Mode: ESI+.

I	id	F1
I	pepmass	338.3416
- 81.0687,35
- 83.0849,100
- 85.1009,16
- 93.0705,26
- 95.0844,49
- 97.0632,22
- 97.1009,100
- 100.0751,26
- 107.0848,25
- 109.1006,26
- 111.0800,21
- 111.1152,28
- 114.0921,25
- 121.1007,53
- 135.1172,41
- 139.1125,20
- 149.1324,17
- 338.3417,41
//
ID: C22H44NO+; most likely C22H43NO as [M+H]+. No structure assigned. Likely class: Fatty Acyls. Confidence 0.96. RT = 385 s.
Fragment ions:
m/z 338.3417 precursor
m/z 149.1324 C11H17+ loss of C11H27NO
m/z 139.1125 C9H15O+ loss of C13H29N
m/z 135.1172 C10H15+
m/z 121.1007 C9H13+
m/z 114.0921 C6H12NO+
m/z 111.0800 C7H11O+
m/z 109.1006 C8H13+
m/z 107.0848 C8H11+
m/z 100.0751 C5H10NO+
m/z 97.1009 C7H13+
m/z 93.0705 C7H9+
m/z 85.1009 C6H13+
m/z 83.0849 C6H11+

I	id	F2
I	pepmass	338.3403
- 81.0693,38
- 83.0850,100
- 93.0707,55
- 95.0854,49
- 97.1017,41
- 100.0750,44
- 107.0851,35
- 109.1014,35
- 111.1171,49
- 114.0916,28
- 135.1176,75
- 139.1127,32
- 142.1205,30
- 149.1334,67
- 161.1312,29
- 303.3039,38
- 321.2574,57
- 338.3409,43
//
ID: Tentative composition C22H44NO+. Confidence 0.66. RT = 359 s.
Fragment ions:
m/z 338.3409 precursor
m/z 303.3039 C22H39+ loss of H2O + NH3
m/z 149.1334 C11H17+ loss of C11H27NO
m/z 139.1127 C9H15O+ loss of C13H29N
m/z 135.1176 C10H15+
m/z 114.0916 C6H12NO+
m/z 111.1171 C8H15+
m/z 109.1014 C8H13+
m/z 107.0851 C8H11+
m/z 100.0750 C5H10NO+
m/z 97.1017 C7H13+
m/z 95.0854 C7H11+
m/z 93.0707 C7H9+
m/z 83.0850 C6H11+
m/z 81.0693 C6H9+

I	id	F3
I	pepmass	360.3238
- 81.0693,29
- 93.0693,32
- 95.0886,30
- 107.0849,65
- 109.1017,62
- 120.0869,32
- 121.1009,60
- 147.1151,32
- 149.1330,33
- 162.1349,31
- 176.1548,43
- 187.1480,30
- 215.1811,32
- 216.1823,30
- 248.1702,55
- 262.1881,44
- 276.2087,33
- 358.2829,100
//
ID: Tentative composition C24H42NO+. A better scan would help confirm this. Much of the strong signal is not assigned to this ion. RT = 361 s

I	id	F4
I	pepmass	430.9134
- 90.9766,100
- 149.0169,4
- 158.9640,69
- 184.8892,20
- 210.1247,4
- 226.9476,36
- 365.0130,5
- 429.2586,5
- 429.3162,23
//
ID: Likely salt cluster ion: C6H6O12Na7+. Confidence 0.84. RT = 405 s

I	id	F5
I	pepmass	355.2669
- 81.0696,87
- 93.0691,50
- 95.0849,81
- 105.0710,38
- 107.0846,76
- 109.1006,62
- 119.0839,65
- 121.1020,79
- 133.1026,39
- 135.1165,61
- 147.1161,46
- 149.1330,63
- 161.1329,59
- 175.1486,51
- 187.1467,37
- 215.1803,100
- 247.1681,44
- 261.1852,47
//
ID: Tentative formulas, best first: C21H39O2S+ 0.28. Fragments with one fitting formula: 149.1330 C11H17+, 147.1161 C11H15+, 135.1165 C10H15+, 121.1020 C9H13+, 109.1006 C8H13+, 107.0846 C8H11+, 95.0849 C7H11+, 93.0691 C7H9+, 81.0696 C6H9+. RT = 362 s

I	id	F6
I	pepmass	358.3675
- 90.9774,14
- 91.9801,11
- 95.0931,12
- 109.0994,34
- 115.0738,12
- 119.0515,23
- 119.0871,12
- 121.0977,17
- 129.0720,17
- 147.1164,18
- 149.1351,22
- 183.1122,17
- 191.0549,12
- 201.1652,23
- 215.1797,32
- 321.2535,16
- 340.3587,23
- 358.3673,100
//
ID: Tentative composition C22H48NO2+. Much of the strong signal is not assigned to this ion. RT = 373 s

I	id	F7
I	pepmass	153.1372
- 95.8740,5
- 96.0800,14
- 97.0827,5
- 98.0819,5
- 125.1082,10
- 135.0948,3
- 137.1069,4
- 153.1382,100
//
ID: Tentative composition C9H17N2+. Confidence 0.70. RT = 407 s.
Fragment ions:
m/z 153.1382 precursor
m/z 137.1069 C8H13N2+ loss of CH4
m/z 125.1082 C7H13N2+ loss of C2H4
m/z 96.0800 C6H10N+ loss of C3H7N

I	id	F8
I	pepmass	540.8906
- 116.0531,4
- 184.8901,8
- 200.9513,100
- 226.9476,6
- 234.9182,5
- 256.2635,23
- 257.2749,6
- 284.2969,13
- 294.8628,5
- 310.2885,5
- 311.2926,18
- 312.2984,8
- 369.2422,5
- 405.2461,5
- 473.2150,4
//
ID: Likely inorganic or metal-containing ion. A better scan would help confirm this. Confidence 0.63. RT = 405 s

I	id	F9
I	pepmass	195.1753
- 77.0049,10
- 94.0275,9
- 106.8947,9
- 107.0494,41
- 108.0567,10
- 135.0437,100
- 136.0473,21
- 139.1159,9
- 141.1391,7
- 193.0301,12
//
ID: C13H23O+; most likely C13H22O as [M+H]+. No structure assigned. Much of the strong signal is not assigned to this ion. RT = 366 s

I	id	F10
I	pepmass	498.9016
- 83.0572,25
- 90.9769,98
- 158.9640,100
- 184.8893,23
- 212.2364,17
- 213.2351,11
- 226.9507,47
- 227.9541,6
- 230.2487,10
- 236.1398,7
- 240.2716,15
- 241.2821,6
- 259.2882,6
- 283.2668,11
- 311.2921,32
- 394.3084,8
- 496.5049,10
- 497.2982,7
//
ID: Likely inorganic or metal-containing ion. Confidence 0.80. RT = 409 s

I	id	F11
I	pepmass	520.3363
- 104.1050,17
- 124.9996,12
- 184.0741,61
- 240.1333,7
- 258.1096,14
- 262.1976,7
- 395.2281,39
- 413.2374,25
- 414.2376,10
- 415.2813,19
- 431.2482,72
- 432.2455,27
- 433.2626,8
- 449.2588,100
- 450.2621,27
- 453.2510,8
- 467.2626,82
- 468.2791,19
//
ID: The ion is C26H51NO7P+. A better scan would help confirm this. Much of the strong signal is not assigned to this ion. RT = 357 s

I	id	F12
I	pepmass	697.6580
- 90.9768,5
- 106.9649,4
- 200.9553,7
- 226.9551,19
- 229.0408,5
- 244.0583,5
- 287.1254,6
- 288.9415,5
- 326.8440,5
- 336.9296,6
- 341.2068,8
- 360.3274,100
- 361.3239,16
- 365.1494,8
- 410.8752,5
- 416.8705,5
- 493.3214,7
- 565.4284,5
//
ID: The ion is C44H86N2NaO2+. A better scan would help confirm this. Confidence 0.95. RT = 386 s.
Fragment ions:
m/z 360.3274 C24H42NO+

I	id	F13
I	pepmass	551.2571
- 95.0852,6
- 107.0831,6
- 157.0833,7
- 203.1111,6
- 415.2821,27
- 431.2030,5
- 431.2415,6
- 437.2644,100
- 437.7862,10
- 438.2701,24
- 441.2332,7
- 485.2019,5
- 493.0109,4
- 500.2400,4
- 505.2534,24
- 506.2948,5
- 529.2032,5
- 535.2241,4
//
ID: Tentative formulas, best first: C31H39N2O5S+ 0.26. Neutral losses: CH2O2 to 505.2534. Fragments with one fitting formula: 95.0852 C7H11+. RT = 358 s

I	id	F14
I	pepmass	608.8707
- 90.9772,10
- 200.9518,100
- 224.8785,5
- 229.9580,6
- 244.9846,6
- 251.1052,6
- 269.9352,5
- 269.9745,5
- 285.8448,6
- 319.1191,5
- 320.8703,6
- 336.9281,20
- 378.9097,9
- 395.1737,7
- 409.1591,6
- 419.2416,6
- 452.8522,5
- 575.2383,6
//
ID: Likely inorganic or metal-containing ion. A better scan would help confirm this. Confidence 0.57. RT = 382 s

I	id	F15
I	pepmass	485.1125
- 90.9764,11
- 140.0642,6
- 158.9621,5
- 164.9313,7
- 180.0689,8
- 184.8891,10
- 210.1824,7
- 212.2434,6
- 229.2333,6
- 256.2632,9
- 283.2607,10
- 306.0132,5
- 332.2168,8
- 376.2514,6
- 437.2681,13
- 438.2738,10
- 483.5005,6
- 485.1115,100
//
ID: The ion is C23H21F3N2NaO3S+. This ion alone may not settle the call. RT = 407 s

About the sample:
MS platform: maXis
Sample: method: polar C18 reverse phase, positive ESI, maXis Q-ToF; strain: Gardnerella vaginalis JCP8108; run type: medium control; extract: methanol; medium: reinforced clostridial medium with bile salts; time: 72 h anaerobic incubation
Project: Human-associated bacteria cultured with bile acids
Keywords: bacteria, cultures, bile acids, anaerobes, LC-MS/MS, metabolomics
